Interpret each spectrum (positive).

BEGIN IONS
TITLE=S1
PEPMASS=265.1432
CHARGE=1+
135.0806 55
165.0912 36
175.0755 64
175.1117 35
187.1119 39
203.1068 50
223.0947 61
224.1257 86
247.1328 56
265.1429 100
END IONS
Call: Losses from the precursor: H2O to 247.1328. Low-mass fragments fit 165.0912 C10H13O2+, 135.0806 C9H11O+. Eluted at 2.5 min.

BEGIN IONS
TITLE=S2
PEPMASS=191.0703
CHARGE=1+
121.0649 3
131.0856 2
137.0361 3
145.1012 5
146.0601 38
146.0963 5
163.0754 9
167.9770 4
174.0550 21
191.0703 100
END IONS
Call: The ion is C11H11O3+. Possibly formed in the source. Eluted at 2.6 min.

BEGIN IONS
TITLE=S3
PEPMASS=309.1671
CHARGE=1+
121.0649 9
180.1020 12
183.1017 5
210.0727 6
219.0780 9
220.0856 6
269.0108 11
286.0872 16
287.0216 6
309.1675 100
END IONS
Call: Not annotated. Eluted at 2.6 min.

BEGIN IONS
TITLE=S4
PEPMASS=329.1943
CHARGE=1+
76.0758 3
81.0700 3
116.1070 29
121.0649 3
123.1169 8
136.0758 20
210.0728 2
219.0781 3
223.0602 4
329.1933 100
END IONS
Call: Low-mass fragments fit 136.0758 C8H10NO+, 123.1169 C9H15+, 121.0649 C8H9O+, 116.1070 C6H14NO+, 81.0700 C6H9+, 76.0758 C3H10NO+. Often a marker: 136.0758 (tyrosine immonium); isomers are possible. Eluted at 2.6 min.

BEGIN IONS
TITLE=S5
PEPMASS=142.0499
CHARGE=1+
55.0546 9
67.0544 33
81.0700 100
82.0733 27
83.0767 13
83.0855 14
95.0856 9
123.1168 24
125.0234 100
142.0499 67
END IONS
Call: Tentative composition C6H8NO3+. Eluted at 2.6 min.

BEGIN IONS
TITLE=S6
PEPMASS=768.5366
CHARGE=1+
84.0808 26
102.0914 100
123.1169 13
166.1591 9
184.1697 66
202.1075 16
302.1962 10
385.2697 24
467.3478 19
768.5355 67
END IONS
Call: Low-mass fragments fit 166.1591 C11H20N+, 123.1169 C9H15+, 102.0914 C5H12NO+, 84.0808 C5H10N+. Often a marker: 84.0808 (lysine or pipecolate immonium); isomers are possible. Eluted at 2.6 min.

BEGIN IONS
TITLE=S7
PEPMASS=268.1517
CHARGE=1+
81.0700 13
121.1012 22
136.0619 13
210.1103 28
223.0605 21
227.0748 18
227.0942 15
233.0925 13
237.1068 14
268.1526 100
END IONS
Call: Tentative composition C12H23NNaO4+. This ion alone may not settle the call. Confidence 0.84. Eluted at 2.6 min.
Annotated peaks: 268.1526 = C12H23NNaO4+ (precursor); 210.1103 = C9H17NNaO3+ (loss of C3H6O); 81.0700 = C6H9+

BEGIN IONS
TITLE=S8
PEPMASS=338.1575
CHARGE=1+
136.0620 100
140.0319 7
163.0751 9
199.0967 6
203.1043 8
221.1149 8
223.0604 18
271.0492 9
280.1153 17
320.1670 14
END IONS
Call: Low-mass fragments fit 136.0620 C5H6N5+. Often a marker: 136.0620 (protonated adenine); isomers are possible. Eluted at 2.6 min.

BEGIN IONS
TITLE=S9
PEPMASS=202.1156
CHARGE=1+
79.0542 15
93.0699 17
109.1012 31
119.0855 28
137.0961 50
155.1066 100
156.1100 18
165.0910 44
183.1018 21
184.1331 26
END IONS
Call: The ion is C10H17O4+. The selected precursor is its M+1 isotope peak. Confidence 0.98. Eluted at 2.7 min.

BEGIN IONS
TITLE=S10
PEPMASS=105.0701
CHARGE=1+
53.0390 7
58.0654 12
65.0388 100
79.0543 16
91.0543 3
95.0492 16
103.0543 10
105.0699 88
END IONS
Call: The ion is C8H9+. A better scan would help confirm this. Confidence 0.95. Eluted at 2.7 min.
Ranked candidates for C8H10O [M+H-H2O]+: 2-Phenylethanol, OCCc1ccccc1 0.29; 1-Phenylethanol, CC(O)c1ccccc1 0.07; 4-Ethylphenol, CCc1ccc(O)cc1 0.06; none of these 0.58
Annotated peaks: 105.0699 = C8H9+ (precursor); 79.0543 = C6H7+ (loss of C2H2); 65.0388 = C5H5+ (loss of C3H4); 53.0390 = C4H5+ (loss of C4H4)

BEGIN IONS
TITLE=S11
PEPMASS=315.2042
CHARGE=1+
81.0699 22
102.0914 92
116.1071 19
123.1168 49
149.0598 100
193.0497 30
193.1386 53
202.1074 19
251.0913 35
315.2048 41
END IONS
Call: Low-mass fragments fit 123.1168 C9H15+, 116.1071 C6H14NO+, 102.0914 C5H12NO+, 81.0699 C6H9+. Eluted at 2.7 min.

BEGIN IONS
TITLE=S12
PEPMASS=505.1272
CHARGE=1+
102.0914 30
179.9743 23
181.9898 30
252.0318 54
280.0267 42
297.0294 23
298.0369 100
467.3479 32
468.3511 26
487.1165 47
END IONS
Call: Reads as iron adduct ion (FeC16H35NO11S+). Confidence 0.71. Eluted at 2.7 min.

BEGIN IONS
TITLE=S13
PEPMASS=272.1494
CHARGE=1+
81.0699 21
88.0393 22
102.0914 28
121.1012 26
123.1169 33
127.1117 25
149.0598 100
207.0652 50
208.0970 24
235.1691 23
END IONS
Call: Tentative composition C13H22NO5+. Confidence 0.57. Eluted at 2.7 min.
Annotated peaks: 208.0970 = C11H14NO3+ (loss of C2H8O2); 149.0598 = C9H9O2+; 127.1117 = C8H15O+; 123.1169 = C9H15+; 102.0914 = C5H12NO+; 88.0393 = C3H6NO2+; 81.0699 = C6H9+

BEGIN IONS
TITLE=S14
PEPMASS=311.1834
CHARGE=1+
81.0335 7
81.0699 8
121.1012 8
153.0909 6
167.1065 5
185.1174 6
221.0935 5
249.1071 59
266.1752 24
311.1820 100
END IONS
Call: Low-mass fragments fit 81.0699 C6H9+, 81.0335 C5H5O+. Eluted at 2.8 min.

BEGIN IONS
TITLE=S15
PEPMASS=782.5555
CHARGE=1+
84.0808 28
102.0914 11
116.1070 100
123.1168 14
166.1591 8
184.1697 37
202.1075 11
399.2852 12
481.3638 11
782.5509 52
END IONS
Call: Low-mass fragments fit 166.1591 C11H20N+, 123.1168 C9H15+, 116.1070 C6H14NO+, 102.0914 C5H12NO+, 84.0808 C5H10N+. Often a marker: 84.0808 (lysine or pipecolate immonium); isomers are possible. Eluted at 2.8 min.

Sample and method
Source: Alternaria
MS platform: Q Exactive
Material: fungal culture extract
Time: 3 weeks
Extract: ethyl acetate
Method: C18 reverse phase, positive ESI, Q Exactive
Dataset: Chemical and Genetic Fungal Diversity
